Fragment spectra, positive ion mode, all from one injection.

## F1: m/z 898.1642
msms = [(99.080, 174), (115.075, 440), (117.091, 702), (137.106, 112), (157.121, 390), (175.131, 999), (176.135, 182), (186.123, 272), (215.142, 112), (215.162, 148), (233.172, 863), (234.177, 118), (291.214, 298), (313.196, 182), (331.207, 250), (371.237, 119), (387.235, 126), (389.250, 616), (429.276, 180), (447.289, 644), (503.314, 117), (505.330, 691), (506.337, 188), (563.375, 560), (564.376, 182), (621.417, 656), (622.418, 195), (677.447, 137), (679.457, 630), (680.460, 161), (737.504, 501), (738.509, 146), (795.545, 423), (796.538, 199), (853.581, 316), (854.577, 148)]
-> Small ions: 117.091 C6H13O2+, 115.075 C6H11O2+. Formula: undetermined. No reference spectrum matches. Observed at 9.8 min.

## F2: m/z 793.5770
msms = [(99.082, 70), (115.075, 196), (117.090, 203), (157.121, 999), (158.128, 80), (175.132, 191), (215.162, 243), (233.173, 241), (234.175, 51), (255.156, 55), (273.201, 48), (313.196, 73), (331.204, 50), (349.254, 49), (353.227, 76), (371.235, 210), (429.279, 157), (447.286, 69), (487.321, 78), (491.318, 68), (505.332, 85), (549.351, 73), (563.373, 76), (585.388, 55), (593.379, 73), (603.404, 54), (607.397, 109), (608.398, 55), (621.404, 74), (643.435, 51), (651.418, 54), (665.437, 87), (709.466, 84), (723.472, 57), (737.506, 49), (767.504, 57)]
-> Small ions: 158.128 C7H16N3O+, 115.075 C6H11O2+. Formula: undetermined. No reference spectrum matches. Observed at 9.9 min.

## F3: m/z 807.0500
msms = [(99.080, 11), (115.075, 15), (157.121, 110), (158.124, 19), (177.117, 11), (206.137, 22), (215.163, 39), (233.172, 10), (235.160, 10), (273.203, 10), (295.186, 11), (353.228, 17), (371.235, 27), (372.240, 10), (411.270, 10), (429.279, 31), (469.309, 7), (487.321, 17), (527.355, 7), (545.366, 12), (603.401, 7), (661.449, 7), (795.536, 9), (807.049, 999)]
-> Small ions: 115.075 C6H11O2+, 99.080 C6H11O+. Formula: undetermined. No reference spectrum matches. Observed at 9.9 min.

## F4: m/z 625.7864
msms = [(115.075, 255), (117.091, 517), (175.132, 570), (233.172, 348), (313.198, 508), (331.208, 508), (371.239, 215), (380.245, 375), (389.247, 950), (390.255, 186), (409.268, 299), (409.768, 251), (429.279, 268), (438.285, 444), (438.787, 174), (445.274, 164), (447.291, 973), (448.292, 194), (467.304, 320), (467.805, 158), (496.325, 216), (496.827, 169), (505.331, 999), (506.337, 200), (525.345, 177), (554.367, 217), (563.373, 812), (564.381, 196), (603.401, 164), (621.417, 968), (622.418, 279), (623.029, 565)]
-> Small ions: 117.091 C6H13O2+, 115.075 C6H11O2+. Formula: undetermined. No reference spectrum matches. Observed at 10.0 min.

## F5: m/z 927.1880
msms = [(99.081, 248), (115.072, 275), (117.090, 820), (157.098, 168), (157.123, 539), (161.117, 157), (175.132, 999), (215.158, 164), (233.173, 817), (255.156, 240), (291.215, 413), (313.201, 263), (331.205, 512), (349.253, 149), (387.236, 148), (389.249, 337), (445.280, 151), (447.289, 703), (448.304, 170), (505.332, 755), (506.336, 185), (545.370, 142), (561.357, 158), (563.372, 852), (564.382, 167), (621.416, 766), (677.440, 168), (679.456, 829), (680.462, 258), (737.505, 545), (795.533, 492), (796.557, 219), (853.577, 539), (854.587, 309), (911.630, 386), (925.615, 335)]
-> Small ions: 99.081 C6H11O+. Formula: undetermined. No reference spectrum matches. Observed at 10.0 min.

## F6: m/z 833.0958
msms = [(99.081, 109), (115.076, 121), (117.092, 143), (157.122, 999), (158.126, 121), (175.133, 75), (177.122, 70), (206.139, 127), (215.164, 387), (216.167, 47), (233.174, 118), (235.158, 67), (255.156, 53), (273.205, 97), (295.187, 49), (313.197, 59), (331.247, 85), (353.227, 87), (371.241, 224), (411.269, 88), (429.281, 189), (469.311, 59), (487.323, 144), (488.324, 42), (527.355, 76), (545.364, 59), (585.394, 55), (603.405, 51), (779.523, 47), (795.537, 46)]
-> Small ions: 115.076 C6H11O2+, 99.081 C6H11O+. Formula: undetermined. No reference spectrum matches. Observed at 10.0 min.

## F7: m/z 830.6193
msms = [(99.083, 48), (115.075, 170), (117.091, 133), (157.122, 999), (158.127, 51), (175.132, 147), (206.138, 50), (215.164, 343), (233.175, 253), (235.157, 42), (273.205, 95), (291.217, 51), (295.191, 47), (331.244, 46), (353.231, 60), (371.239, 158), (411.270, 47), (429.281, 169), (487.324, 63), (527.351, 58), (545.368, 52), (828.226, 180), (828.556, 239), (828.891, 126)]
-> Small ions: 117.091 C6H13O2+. Formula: undetermined. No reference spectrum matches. Observed at 10.0 min.

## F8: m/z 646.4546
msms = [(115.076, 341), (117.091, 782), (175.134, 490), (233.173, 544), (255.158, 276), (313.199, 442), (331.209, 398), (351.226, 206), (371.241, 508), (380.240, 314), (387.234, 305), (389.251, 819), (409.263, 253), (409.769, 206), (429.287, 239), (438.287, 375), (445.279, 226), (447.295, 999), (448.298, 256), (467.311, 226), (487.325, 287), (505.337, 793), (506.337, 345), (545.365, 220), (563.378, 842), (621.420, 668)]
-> Small ions: 117.091 C6H13O2+, 115.076 C6H11O2+. Formula: undetermined. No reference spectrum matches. Observed at 10.1 min.

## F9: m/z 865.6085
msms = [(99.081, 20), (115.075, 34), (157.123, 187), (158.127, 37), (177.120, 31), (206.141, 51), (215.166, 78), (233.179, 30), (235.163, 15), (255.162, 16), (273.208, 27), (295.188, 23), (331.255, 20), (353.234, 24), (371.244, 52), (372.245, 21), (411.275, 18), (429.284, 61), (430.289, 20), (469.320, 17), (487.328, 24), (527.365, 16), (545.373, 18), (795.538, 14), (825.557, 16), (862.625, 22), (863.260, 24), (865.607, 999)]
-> Small ions: 115.075 C6H11O2+, 99.081 C6H11O+. Formula: undetermined. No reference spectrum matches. Observed at 10.2 min.

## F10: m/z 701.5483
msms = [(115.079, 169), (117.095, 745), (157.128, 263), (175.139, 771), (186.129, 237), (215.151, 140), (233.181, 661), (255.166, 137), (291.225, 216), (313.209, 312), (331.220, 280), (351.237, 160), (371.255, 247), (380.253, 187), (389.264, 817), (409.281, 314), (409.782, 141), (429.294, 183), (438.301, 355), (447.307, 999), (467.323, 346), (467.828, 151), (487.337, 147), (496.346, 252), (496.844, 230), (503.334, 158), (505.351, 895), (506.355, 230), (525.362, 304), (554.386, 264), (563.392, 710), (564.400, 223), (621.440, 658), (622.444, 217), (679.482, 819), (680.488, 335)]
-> Tentative composition C45H74NaO4+. A better scan would help confirm this. Much of the strong signal is not assigned to this ion. Observed at 10.6 min.

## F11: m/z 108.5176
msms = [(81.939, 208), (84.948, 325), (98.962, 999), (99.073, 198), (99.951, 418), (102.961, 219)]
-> Reads as inorganic or metal-containing ion. Confidence 0.80. Observed at 12.2 min.

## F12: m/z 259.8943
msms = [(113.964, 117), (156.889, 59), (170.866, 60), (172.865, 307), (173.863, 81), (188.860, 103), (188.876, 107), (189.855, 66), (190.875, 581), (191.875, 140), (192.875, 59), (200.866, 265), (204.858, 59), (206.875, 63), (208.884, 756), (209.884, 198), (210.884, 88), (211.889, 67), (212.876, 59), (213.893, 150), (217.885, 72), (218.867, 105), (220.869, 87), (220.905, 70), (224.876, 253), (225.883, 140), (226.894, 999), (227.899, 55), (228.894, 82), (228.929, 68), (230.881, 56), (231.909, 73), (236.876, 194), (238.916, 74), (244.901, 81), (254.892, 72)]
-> Reads as inorganic or metal-containing ion. Confidence 0.80. Observed at 12.2 min.

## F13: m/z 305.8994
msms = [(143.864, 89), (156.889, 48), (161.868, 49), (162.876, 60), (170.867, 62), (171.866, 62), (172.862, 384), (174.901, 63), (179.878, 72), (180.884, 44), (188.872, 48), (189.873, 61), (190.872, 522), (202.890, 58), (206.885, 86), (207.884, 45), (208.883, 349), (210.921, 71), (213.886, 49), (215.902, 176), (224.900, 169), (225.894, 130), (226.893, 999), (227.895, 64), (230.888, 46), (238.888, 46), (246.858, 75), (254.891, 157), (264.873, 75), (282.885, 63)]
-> Reads as inorganic or metal-containing ion. Confidence 0.80. Observed at 12.3 min.

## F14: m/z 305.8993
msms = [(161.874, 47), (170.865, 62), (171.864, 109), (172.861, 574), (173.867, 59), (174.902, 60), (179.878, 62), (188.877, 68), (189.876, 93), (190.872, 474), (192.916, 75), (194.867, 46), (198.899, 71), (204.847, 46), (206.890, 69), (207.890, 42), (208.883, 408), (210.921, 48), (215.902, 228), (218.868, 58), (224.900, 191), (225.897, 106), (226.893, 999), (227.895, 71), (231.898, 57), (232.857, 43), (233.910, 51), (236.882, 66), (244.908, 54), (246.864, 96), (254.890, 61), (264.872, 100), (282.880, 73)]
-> Reads as inorganic or metal-containing ion. Confidence 0.80. Observed at 12.3 min.

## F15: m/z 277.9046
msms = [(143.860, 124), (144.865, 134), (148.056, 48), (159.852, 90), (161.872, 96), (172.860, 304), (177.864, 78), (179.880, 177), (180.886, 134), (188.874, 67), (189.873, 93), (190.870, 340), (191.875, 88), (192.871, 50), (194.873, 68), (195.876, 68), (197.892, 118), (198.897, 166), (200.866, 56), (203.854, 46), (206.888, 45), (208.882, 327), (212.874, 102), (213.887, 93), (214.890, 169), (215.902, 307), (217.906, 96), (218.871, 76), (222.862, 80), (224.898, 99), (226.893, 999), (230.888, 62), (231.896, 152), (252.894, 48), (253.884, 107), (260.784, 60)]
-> Reads as inorganic or metal-containing ion. Confidence 0.80. Observed at 12.4 min.

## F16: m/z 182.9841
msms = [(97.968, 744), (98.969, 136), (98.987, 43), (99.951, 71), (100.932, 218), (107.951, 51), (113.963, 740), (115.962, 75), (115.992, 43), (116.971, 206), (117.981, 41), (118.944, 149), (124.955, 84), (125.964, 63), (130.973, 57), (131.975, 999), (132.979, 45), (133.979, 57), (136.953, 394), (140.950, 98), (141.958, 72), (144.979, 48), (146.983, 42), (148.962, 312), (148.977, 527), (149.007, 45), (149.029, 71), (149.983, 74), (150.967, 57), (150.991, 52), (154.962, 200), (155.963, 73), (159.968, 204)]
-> Reads as inorganic or metal-containing ion. Confidence 0.80. Observed at 12.4 min.

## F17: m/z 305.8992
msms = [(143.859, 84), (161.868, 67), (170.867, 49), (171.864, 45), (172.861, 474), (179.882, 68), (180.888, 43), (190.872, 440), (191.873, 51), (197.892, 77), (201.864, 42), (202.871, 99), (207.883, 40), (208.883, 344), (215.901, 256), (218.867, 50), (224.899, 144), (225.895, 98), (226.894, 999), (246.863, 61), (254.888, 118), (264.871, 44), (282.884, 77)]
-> Reads as inorganic or metal-containing ion. Confidence 0.80. Observed at 12.4 min.

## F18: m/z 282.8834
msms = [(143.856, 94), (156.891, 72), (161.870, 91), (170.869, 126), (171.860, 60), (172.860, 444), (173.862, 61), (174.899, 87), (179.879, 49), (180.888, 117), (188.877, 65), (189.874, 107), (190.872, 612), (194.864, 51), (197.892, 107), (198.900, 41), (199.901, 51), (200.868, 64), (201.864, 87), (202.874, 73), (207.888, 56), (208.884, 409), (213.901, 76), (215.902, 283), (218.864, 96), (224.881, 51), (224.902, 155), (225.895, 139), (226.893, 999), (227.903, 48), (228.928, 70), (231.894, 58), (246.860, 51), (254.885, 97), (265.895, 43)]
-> Reads as inorganic or metal-containing ion. Confidence 0.80. Observed at 12.4 min.

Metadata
Acquired on: impact
Sample: method: C18 RP-UHPLC, Bruker Maxis Impact, positive ESI; run type: blank
Project: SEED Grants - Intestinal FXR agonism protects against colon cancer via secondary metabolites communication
Keywords: SEED Grants, Mouse, GNPS, Metabolomics
Accession: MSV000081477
